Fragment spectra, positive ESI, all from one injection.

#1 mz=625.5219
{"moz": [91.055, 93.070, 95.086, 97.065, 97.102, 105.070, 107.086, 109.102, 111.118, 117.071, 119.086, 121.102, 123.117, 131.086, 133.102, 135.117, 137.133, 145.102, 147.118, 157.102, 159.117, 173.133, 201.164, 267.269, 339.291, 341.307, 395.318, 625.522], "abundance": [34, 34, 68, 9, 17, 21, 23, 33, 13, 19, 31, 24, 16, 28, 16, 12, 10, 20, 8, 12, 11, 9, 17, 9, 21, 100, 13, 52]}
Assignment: Best ion formula, uncertain: C41H69O4+. RT = 951 s.
Fragment ions: 625.522 = C41H69O4+ precursor; 395.318 = C24H43O4+; 341.307 = C21H41O3+; 339.291 = C21H39O3+; 267.269 = C18H35O+; 201.164 = C15H21+; 173.133 = C13H17+; 159.117 = C12H15+; 157.102 = C12H13+; 147.118 = C11H15+; 145.102 = C11H13+; 137.133 = C10H17+; 135.117 = C10H15+; 133.102 = C10H13+; 131.086 = C10H11+; 123.117 = C9H15+; 121.102 = C9H13+; 119.086 = C9H11+; 117.071 = C9H9+; 111.118 = C8H15+; 109.102 = C8H13+; 107.086 = C8H11+; 105.070 = C8H9+; 97.102 = C7H13+; 97.065 = C6H9O+; 95.086 = C7H11+; 93.070 = C7H9+; 91.055 = C7H7+

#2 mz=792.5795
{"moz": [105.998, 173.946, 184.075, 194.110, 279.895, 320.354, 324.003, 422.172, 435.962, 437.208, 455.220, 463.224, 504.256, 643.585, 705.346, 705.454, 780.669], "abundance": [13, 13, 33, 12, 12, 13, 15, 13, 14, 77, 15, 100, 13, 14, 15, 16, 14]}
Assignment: Best ion formula, uncertain: C42H83NO10P+. A better scan would help confirm this. Much of the strong signal is not assigned to this ion. RT = 953 s

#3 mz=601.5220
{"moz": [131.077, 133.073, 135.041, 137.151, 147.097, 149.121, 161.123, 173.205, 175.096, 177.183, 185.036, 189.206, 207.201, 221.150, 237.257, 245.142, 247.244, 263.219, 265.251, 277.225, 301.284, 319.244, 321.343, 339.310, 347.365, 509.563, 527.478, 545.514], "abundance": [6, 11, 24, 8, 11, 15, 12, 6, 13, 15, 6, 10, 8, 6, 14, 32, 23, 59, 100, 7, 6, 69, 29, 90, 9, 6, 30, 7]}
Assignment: Best ion formula, uncertain: C39H69O4+. A better scan would help confirm this. RT = 943 s

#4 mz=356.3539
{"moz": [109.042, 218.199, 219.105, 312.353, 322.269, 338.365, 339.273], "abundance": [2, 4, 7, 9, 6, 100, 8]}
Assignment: The ion is C22H46NO2+. Much of the strong signal is not assigned to this ion. RT = 945 s

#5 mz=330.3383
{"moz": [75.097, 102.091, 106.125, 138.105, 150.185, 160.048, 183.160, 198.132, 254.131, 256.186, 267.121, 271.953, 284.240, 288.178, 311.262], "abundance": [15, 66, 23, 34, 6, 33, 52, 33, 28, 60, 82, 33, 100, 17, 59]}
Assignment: Best ion formula, uncertain: C20H44NO2+. A better scan would help confirm this. Much of the strong signal is not assigned to this ion. RT = 941 s

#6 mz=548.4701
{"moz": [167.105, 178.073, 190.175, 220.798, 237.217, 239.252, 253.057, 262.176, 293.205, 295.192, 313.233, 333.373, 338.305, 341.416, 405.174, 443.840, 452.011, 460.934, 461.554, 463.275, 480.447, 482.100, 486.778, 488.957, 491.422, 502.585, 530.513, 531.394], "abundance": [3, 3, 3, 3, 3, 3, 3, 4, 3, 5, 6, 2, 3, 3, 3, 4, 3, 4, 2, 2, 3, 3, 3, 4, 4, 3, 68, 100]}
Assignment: Best ion formula, uncertain: C34H62NO4+. A better scan would help confirm this. Much of the strong signal is not assigned to this ion. RT = 939 s

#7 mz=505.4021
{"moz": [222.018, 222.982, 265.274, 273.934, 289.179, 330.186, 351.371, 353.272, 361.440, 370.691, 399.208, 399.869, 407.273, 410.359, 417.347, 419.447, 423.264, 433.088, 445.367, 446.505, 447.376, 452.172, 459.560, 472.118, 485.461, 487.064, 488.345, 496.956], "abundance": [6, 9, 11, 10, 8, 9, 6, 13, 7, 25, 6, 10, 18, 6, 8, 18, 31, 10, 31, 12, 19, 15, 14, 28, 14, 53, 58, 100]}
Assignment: Best ion formula, uncertain: C30H53N2O4+. A better scan would help confirm this. Much of the strong signal is not assigned to this ion. RT = 950 s

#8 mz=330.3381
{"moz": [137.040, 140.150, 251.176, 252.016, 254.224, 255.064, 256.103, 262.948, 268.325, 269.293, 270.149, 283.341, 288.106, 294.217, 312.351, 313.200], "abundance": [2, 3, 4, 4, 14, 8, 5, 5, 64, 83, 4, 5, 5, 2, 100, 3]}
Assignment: Best ion formula, uncertain: C20H44NO2+. A better scan would help confirm this. Much of the strong signal is not assigned to this ion. RT = 950 s

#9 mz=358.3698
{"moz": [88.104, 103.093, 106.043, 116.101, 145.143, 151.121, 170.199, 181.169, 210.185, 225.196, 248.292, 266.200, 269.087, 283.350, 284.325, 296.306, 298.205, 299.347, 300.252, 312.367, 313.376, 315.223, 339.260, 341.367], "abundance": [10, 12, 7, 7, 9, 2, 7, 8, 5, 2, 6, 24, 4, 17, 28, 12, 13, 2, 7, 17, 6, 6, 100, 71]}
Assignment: Best ion formula, uncertain: C22H48NO2+. RT = 958 s

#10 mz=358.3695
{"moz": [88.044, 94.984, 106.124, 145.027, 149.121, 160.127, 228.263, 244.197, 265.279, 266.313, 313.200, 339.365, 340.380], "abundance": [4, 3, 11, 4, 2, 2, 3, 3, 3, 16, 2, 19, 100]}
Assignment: Best ion formula, uncertain: C22H48NO2+. RT = 948 s

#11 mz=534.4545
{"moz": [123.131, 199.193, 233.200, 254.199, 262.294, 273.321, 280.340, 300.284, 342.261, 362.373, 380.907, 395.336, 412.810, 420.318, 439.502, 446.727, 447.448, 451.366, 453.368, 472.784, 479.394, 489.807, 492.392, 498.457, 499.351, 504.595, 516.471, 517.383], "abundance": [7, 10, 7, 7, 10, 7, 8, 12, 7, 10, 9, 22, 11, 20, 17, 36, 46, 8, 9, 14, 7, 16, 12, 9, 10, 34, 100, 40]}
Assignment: Best ion formula, uncertain: C33H60NO4+. Much of the strong signal is not assigned to this ion. RT = 959 s

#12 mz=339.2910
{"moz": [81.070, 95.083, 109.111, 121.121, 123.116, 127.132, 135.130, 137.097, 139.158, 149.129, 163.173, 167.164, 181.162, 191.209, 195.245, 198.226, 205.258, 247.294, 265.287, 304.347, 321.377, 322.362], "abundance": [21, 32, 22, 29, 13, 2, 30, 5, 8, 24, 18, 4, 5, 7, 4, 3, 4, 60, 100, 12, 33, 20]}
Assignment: Best ion formula, uncertain: C21H39O3+. May be an in-source fragment. Much of the strong signal is not assigned to this ion. RT = 953 s

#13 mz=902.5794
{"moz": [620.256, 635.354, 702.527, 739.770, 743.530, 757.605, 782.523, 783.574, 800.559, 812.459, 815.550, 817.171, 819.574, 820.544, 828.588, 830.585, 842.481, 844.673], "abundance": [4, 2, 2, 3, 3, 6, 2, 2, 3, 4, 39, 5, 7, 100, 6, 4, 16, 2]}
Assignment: Best ion formula, uncertain: C47H85NO13P+. A better scan would help confirm this. RT = 951 s

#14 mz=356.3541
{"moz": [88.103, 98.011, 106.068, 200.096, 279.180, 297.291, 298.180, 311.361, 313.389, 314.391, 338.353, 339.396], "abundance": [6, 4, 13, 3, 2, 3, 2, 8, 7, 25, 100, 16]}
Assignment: The ion is C22H46NO2+. Much of the strong signal is not assigned to this ion. RT = 955 s

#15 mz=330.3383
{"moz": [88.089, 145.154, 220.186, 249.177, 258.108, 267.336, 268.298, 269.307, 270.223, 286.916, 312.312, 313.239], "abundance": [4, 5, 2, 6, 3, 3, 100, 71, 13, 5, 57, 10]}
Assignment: Best ion formula, uncertain: C20H44NO2+. A better scan would help confirm this. RT = 960 s

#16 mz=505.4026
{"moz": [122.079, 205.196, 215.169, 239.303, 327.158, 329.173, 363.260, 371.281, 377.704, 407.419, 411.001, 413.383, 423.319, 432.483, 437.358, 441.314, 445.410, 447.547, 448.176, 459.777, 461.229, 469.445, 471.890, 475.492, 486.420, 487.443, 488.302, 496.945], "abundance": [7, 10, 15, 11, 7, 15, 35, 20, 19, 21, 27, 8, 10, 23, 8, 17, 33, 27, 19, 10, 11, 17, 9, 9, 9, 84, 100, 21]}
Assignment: Best ion formula, uncertain: C30H53N2O4+. A better scan would help confirm this. Much of the strong signal is not assigned to this ion. RT = 960 s

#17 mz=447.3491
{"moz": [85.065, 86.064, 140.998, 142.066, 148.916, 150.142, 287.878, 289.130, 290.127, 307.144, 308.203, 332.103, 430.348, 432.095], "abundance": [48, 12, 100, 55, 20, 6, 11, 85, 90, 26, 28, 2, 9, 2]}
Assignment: Best ion formula, uncertain: C28H47O4+. A better scan would help confirm this. Much of the strong signal is not assigned to this ion. RT = 961 s

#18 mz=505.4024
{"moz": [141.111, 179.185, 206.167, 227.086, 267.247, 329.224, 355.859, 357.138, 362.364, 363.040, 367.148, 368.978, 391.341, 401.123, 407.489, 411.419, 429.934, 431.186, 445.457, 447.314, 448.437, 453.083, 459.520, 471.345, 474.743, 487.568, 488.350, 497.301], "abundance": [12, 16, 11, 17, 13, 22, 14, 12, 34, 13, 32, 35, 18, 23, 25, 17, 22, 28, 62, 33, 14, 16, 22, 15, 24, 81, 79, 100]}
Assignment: Best ion formula, uncertain: C30H53N2O4+. A better scan would help confirm this. Much of the strong signal is not assigned to this ion. RT = 940 s

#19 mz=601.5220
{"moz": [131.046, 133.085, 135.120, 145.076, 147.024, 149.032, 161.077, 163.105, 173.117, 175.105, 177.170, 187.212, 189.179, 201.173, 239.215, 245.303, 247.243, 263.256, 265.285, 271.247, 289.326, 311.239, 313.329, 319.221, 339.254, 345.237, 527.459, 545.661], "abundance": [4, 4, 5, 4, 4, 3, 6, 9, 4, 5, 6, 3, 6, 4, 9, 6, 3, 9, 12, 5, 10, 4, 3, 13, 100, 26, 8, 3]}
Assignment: Best ion formula, uncertain: C39H69O4+. RT = 953 s

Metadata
Organism: Homo sapiens
Instrument: LTQ Orbitrap Velos
Treatment: viral protein NSP11 plasmid
Material: cells
Strain: HEK293T
Time: 48 h
Title: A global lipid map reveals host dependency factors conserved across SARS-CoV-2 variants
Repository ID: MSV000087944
